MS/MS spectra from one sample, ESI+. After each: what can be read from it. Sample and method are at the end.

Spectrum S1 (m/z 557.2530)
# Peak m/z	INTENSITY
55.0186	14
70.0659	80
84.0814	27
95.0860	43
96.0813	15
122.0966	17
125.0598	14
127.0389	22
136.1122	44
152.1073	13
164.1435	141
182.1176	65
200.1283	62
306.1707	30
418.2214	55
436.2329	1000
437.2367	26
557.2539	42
Candidate ion formulas, none certain: C26H41N2O9S+, score 0.27. By mass alone: 164.1435 C11H18N+. CE 27.5.

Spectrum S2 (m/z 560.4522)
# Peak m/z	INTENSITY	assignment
55.0551	499	C4H7+
57.0708	597	C4H9+
67.0550	199	C5H7+
69.0707	189	C5H9+
71.0863	558	C5H11+
79.0549	144	C6H7+
81.0706	483	C6H9+
83.0861	186	C6H11+
85.1018	253	C6H13+
95.0861	408	C7H11+
97.1017	304	C7H13+
125.0964	246	C8H13O+
155.1432	177	C10H19O+
229.1799	471	C13H25O3+
353.2683	571
355.2842	168	C21H39O4+
371.2791	166	C21H39O5+
383.3154	1000	C23H43O4+
Best ion formula, uncertain: C31H62NO7+. CE 27.5.

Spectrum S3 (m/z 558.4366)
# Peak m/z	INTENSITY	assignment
55.0551	57	C4H7+
57.0708	546	C4H9+
67.0551	134	C5H7+
71.0864	123	C5H11+
81.0706	319	C6H9+
83.0862	85	C6H11+
85.1019	62	C6H13+
93.0704	45	C7H9+
95.0861	119	C7H11+
109.1015	63	C8H13+
123.1171	248	C9H15+
127.1119	131	C8H15O+
133.1012	70	C10H13+
155.1429	54	C10H19O+
187.1332	98	C10H19O3+
355.2841	567	C21H39O4+
369.2636	1000	C21H37O5+
397.2949	336	C23H41O5+
Best ion formula, uncertain: C31H60NO7+. CE 27.5.

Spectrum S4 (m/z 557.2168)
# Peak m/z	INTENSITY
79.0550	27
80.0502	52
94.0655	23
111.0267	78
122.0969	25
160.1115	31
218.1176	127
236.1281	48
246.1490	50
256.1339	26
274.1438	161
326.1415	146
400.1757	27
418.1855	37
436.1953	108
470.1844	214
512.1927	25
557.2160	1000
By mass alone: 122.0969 C8H12N+, 94.0655 C6H8N+. CE 27.5.

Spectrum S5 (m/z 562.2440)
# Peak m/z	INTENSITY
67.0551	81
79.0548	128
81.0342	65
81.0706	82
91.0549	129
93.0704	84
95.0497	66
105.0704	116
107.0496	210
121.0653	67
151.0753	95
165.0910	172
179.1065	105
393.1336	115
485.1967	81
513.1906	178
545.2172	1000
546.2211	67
Candidate ion formulas, none certain: C32H36NO8+, score 0.84. If C32H36NO8+: fragment formulas: 545.2172 C32H33O8+, 513.1906 C31H29O7+, 485.1967 C30H29O6+, 393.1336 C23H21O6+, 179.1065 C11H15O2+, 165.0910 C10H13O2+, 151.0753 C9H11O2+, 121.0653 C8H9O+, 107.0496 C7H7O+, 105.0704 C8H9+, 95.0497 C6H7O+, 93.0704 C7H9+, 91.0549 C7H7+, 81.0706 C6H9+, 81.0342 C5H5O+, 79.0548 C6H7+, 67.0551 C5H7+. Neutral losses: NH3 to 545.2172. CE 27.5.

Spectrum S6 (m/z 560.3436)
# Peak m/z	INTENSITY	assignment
55.0551	168	C4H7+
57.0344	155	C3H5O+
67.0551	182	C5H7+
79.0549	242	C6H7+
81.0342	605	C5H5O+
81.0707	181	C6H9+
83.0862	166	C6H11+
91.0549	219	C7H7+
93.0705	233	C7H9+
95.0498	209	C6H7O+
105.0704	147	C8H9+
119.0859	174	C9H11+
193.1226	151	C12H17O2+
267.1591	524	C15H23O4+
283.1541	431	C15H23O5+
383.2217	242
457.2582	295	C27H37O6+
475.2693	1000	C27H39O7+ loss of CH11NO3
Likely formula C28H46O10 ([M+NH4]+, ion C28H50NO10+). CE 27.5.

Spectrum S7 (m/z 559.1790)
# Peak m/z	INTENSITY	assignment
62.8854	6
84.0814	33
100.1126	7
115.0549	8
117.0703	25	C9H9+
121.0649	7
220.1333	18
221.1373	8
227.0526	12
271.0419	41	C9H12NaO8+
311.0885	9
311.1251	166	C17H20NaO4+
332.1098	8
347.1331	9
473.1775	47	C23H30NaO9+ loss of C3H2O3
515.1890	356	C25H32NaO10+ loss of CO2
516.1908	9
559.1787	1000	C26H32NaO12+ precursor
Best ion formula, uncertain: C26H32NaO12+. CE 27.5.

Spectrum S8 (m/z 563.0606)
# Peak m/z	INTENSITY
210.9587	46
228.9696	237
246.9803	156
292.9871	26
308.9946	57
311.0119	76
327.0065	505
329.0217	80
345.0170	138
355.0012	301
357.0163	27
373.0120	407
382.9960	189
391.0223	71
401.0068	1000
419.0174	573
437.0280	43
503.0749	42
Neutral losses: C6H10O5 to 401.0068, C6H12O6 to 382.9960. CE 27.5.

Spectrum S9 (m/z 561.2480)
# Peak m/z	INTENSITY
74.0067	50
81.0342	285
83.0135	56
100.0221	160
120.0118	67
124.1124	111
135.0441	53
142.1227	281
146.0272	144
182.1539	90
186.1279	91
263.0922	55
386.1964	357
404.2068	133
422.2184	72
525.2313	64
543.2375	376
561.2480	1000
Neutral losses: H2O to 543.2375. By mass alone: 142.1227 C8H16NO+, 124.1124 C8H14N+. CE 27.5.

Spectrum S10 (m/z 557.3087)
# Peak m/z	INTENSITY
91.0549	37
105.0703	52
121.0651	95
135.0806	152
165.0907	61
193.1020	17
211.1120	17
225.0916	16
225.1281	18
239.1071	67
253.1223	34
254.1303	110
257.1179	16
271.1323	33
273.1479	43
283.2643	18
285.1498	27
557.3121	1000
By mass alone: 135.0806 C9H11O+, 121.0651 C8H9O+, 105.0703 C8H9+, 91.0549 C7H7+. CE 27.5.

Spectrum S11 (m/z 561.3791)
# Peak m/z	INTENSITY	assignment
67.0551	826	C5H7+
79.0549	818	C6H7+
81.0342	676	C5H5O+
81.0706	805	C6H9+
91.0548	567	C7H7+
93.0705	990	C7H9+
95.0861	758	C7H11+
105.0703	441	C8H9+
107.0860	669	C8H11+
135.1170	559	C10H15+
163.1119	478	C11H15O+
179.1431	404	C12H19O+
227.1279	752	C12H19O4+
267.1591	620	C15H23O4+
277.2165	566	C18H29O2+
283.1541	509	C15H23O5+
335.2584	552	C21H35O3+
543.3683	1000	C33H51O6+ loss of H2O
Likely formula C33H52O7 ([M+H]+, ion C33H53O7+). CE 27.5.

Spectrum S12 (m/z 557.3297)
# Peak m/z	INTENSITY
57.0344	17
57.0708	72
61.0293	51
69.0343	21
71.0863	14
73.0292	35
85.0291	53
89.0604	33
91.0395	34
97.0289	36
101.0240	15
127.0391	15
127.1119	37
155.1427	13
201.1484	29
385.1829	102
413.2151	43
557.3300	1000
By mass alone: 155.1427 C10H19O+, 127.1119 C8H15O+, 127.0391 C6H7O3+, 97.0289 C5H5O2+, 91.0395 C3H7O3+, 85.0291 C4H5O2+. CE 27.5.

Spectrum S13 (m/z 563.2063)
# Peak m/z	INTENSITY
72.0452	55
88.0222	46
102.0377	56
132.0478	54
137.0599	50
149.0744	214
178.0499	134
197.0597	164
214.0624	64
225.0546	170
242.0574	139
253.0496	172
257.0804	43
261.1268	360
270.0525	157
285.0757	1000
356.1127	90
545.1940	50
Candidate ion formulas, none certain: C27H35N2O9S+, score 0.48. CE 27.5.

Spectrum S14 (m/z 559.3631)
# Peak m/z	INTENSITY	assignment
55.0551	24
67.0551	30
69.0707	17
79.0548	10
81.0705	23
83.0862	10
89.0391	52	C7H5+
95.0860	19
117.0338	145	C8H5O+
134.0364	13
135.0442	11
145.0285	389	C9H5O2+
149.0598	49	C9H9O2+
177.0547	1000	C10H9O3+
178.0582	14
186.0551	22
195.0651	11
559.3596	45	C33H51O7+ precursor
Best ion formula, uncertain: C33H51O7+. CE 27.5.

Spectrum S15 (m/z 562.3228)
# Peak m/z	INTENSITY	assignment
67.0551	478	C5H7+
79.0549	408	C6H7+
81.0342	923	C5H5O+
81.0706	511	C6H9+
91.0548	425	C7H7+
93.0704	321	C7H9+
95.0497	341	C6H7O+
105.0702	361	C8H9+
107.0860	284	C8H11+
109.1017	293	C8H13+
133.1013	412	C10H13+
193.1223	386	C12H17O2+
253.1434	666	C14H21O4+
267.1593	648	C15H23O4+
285.1700	284	C15H25O5+
365.2323	779	C21H33O5+
459.2737	523
477.2846	1000
Likely formula C27H44O11 ([M+NH4]+, ion C27H48NO11+). CE 27.5.

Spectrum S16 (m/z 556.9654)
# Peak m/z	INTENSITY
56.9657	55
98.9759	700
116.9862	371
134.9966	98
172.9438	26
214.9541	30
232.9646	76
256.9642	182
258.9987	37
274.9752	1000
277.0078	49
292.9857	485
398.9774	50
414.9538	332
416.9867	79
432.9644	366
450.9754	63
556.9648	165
Likely inorganic or metal-containing ion. CE 27.5.

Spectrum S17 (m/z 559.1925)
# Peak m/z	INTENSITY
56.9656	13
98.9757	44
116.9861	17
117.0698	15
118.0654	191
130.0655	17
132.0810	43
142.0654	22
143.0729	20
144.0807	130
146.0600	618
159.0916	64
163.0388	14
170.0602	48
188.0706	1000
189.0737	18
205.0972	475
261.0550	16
Candidate ion formulas, none certain: C27H31N2O11+, score 0.25. By mass alone: 159.0916 C10H11N2+, 144.0807 C10H10N+, 118.0654 C8H8N+. CE 27.5.

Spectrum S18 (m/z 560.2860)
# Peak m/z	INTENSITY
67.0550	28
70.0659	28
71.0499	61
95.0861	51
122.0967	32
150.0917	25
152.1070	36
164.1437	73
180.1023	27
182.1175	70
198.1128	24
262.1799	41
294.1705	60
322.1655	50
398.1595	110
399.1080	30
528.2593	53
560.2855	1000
Candidate ion formulas, none certain: C30H42NO9+, score 0.61. If C30H42NO9+: main product ions: 528.2593 C29H38NO8+, 398.1595 C22H24NO6+, 322.1655 C17H24NO5+, 294.1705 C16H24NO4+, 262.1799 C16H24NO2+, 198.1128 C10H16NO3+, 182.1175 C10H16NO2+, 180.1023 C10H14NO2+, 164.1437 C11H18N+, 152.1070 C9H14NO+, 150.0917 C9H12NO+, 95.0861 C7H11+, 71.0499 C4H7O+, 67.0550 C5H7+. Neutral losses: CH4O to 528.2593. CE 27.5.

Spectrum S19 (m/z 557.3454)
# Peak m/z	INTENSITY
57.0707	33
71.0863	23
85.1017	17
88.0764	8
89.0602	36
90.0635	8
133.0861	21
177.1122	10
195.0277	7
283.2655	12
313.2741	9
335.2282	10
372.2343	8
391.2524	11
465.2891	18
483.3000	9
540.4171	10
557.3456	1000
By mass alone: 133.0861 C6H13O3+, 89.0602 C4H9O2+, 85.1017 C6H13+. CE 27.5.

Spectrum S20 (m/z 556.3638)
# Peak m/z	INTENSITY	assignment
89.0603	23
91.0548	62	C7H7+
93.0704	29	C7H9+
109.0652	14
121.0650	64	C8H9O+
135.0803	21	C9H11O+
140.0703	19	C7H10NO2+
162.0916	11
168.0650	23	C8H10NO3+
186.0918	28	C12H12NO+
192.0656	174	C10H10NO3+
201.0784	19
216.1020	408	C13H14NO2+
242.1176	171	C15H16NO2+
270.1125	180	C16H16NO3+
288.1230	156	C16H18NO4+
298.1081	16
556.3634	1000	C33H50NO6+ precursor
Best ion formula, uncertain: C33H50NO6+. CE 27.5.

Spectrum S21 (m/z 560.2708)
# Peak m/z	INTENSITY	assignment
57.0344	170	C3H5O+
69.0343	190	C4H5O+
85.0291	730	C4H5O2+
97.0289	238	C5H5O2+
109.0289	88	C6H5O2+
117.0700	121	C9H9+
127.0392	214	C6H7O3+
128.0623	97
129.0700	699	C10H9+
131.0858	138	C10H11+
141.0700	321	C11H9+
143.0856	1000	C11H11+
145.0499	211	C6H9O4+
157.1014	85	C12H13+
183.1170	315	C14H15+
201.1275	868	C14H17O+
219.1378	348	C14H19O2+
381.1896	141	C20H29O7+
Likely formula C26H38O12 ([M+NH4]+, ion C26H42NO12+). CE 27.5.
Possible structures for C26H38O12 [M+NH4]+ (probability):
  OCC1OC(OC2C(CO)OC(OC3CC(c4ccccc4)OC4CCCC43)C(O)C2O)C(O)C(O)C1O 6%
  CC=CC#CC#CC=CC(CCCCO)OC1OC(CO)C(O)C(O)C1OC1OC(CO)C(O)C(O)C1O 5%
  CC=CC#CC#CC=CCCC(CCO)OC1OC(CO)C(O)C(O)C1OC1OC(CO)C(O)C(O)C1O 3%
  CC=CC#CC#CCC(C=CCCCO)OC1OC(CO)C(O)C(O)C1OC1OC(CO)C(O)C(O)C1O 3%
  something else 83%

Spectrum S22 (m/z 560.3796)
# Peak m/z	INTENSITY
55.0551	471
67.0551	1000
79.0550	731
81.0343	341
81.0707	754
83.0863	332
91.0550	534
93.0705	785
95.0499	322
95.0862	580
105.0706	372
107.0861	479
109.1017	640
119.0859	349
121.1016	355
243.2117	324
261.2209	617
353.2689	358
By mass alone: 121.1016 C9H13+, 119.0859 C9H11+, 109.1017 C8H13+, 107.0861 C8H11+, 93.0705 C7H9+. CE 27.5.

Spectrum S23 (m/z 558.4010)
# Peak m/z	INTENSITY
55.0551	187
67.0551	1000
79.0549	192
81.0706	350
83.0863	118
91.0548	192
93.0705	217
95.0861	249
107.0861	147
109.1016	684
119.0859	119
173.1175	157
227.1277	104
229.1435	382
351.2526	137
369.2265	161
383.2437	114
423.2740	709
By mass alone: 173.1175 C9H17O3+, 119.0859 C9H11+, 109.1016 C8H13+, 107.0861 C8H11+, 95.0861 C7H11+, 93.0705 C7H9+, 91.0548 C7H7+. CE 27.5.

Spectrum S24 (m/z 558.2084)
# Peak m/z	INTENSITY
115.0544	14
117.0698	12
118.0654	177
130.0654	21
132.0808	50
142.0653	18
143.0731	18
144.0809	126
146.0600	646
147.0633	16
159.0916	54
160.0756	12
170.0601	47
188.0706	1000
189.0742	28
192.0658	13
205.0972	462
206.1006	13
Candidate ion formulas, none certain: C27H32N3O10+, score 0.31. By mass alone: 159.0916 C10H11N2+, 144.0809 C10H10N+, 118.0654 C8H8N+. CE 27.5.

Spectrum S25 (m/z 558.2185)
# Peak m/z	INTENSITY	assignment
81.0343	54	C5H5O+
84.0816	38
85.0291	62	C4H5O2+
91.0548	168	C7H7+
93.0705	72	C7H9+
109.0289	48	C6H5O2+
109.0653	65	C7H9O+
119.0609	42
121.0651	1000	C8H9O+
125.0599	47	C7H9O2+
127.0391	61	C6H7O3+
167.0701	55	C9H11O3+
233.1173	43	C14H17O3+
257.1170	59	C16H17O3+
259.1330	59	C16H19O3+
275.1278	676	C16H19O4+
317.1382	81	C18H21O5+
383.1497	77	C22H23O6+
Likely formula C25H32O13 ([M+NH4]+, ion C25H36NO13+). CE 27.5.

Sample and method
Species named by the depositors: Stemona japonica
Mass spectrometer: Q Exactive
Data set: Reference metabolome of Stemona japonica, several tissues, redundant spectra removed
